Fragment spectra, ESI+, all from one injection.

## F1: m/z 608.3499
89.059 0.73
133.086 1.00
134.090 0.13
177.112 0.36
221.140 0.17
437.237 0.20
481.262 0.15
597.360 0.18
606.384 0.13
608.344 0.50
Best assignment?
Small ions: 133.086 C6H13O3+, 89.059 C4H9O2+. Often a marker: 133.086 (polyethylene glycol unit), 89.059 (polyethylene glycol unit); isomers are possible. RT = 3.3 min

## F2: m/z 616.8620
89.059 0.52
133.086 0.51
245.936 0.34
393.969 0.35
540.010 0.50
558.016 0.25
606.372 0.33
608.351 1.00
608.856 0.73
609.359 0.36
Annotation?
Reads as inorganic or metal-containing ion. This scan alone may not settle the call. RT = 3.3 min

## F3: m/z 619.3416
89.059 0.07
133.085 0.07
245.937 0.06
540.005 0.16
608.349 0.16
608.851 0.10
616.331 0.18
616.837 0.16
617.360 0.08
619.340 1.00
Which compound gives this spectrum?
Small ions: 133.085 C6H13O3+, 89.059 C4H9O2+. Often a marker: 133.085 (polyethylene glycol unit), 89.059 (polyethylene glycol unit); isomers are possible. RT = 3.3 min

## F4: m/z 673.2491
151.039 0.08 C8H7O3+
181.049 1.00 C9H9O4+
182.052 0.11
199.060 0.07 C9H11O5+
313.090 0.06 C14H17O8+
325.094 0.06
331.156 0.09
343.103 0.17 C15H19O9+
344.108 0.03
Which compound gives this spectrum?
Best ion formula, uncertain: C34H41O14+. Class: Tannins. RT = 3.3 min

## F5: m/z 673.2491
151.039 0.15 C8H7O3+
181.049 1.00 C9H9O4+
182.053 0.11
199.061 0.10
313.092 0.13 C14H17O8+
325.091 0.04 C15H17O8+
331.153 0.08 C19H23O5+
343.103 0.23 C15H19O9+
343.155 0.03
344.104 0.04
Identity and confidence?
Best ion formula, uncertain: C34H41O14+. Class: Tannins. RT = 3.4 min

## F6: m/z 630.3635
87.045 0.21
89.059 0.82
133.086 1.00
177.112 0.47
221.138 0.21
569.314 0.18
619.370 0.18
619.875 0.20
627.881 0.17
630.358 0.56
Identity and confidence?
Small ions: 133.086 C6H13O3+, 89.059 C4H9O2+. Often a marker: 133.086 (polyethylene glycol unit), 89.059 (polyethylene glycol unit); isomers are possible. RT = 3.4 min

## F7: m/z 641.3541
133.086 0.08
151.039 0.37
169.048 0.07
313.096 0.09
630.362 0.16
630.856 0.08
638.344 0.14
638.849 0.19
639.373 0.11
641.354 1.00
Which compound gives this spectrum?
Small ions: 133.086 C6H13O3+. Often a marker: 133.086 (polyethylene glycol unit); isomers are possible. RT = 3.4 min

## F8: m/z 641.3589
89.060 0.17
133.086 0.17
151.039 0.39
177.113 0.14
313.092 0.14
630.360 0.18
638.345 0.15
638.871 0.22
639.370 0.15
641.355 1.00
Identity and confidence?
Small ions: 133.086 C6H13O3+, 89.060 C4H9O2+. Often a marker: 133.086 (polyethylene glycol unit), 89.060 (polyethylene glycol unit); isomers are possible. RT = 3.4 min

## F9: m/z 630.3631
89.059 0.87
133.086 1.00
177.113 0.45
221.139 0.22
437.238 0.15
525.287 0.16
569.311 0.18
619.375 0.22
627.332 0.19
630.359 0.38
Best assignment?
Small ions: 133.086 C6H13O3+, 89.059 C4H9O2+. Often a marker: 133.086 (polyethylene glycol unit), 89.059 (polyethylene glycol unit); isomers are possible. RT = 3.4 min

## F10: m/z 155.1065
85.030 0.21
85.064 0.08 C5H9O+ loss of C4H6O
95.048 0.09
95.085 0.71 C7H11+ loss of C2H4O2
99.079 0.09
109.101 0.42 C8H13+ loss of CH2O2
113.059 0.09 C6H9O2+ loss of C3H6
119.086 0.10 C9H11+ loss of 2 H2O
137.097 0.34 C9H13O+ loss of H2O
155.107 1.00 C9H15O2+ (precursor)
What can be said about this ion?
Best ion formula, uncertain: C9H15O2+. This scan alone may not settle the call. RT = 3.4 min

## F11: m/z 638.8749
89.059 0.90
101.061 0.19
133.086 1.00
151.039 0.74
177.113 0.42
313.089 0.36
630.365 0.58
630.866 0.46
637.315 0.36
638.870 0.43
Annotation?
Small ions: 133.086 C6H13O3+, 89.059 C4H9O2+. Often a marker: 133.086 (polyethylene glycol unit), 89.059 (polyethylene glycol unit); isomers are possible. RT = 3.4 min

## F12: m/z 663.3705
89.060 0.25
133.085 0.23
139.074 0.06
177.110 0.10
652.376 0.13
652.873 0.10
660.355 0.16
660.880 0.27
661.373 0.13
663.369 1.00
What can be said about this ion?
Best ion formula, uncertain: C34H56NaO11+. Another ion of the same compound would help confirm this. RT = 3.4 min

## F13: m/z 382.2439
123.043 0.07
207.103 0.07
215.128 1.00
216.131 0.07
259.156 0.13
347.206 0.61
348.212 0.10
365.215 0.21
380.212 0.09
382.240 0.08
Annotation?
Likely formula C17H32O8 ([M+NH4]+, ion C17H36NO8+). Some main peaks are unassigned, so the spectrum may be mixed. RT = 3.4 min

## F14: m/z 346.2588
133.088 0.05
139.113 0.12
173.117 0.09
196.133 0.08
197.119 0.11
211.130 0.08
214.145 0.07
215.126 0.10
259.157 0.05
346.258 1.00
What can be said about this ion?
Best ion formula, uncertain: C18H36NO5+. This scan alone may not settle the call. RT = 3.4 min

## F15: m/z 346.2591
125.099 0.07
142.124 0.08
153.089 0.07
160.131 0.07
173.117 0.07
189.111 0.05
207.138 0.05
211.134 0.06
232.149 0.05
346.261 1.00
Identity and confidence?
Small ions: 173.117 C9H17O3+. RT = 3.5 min
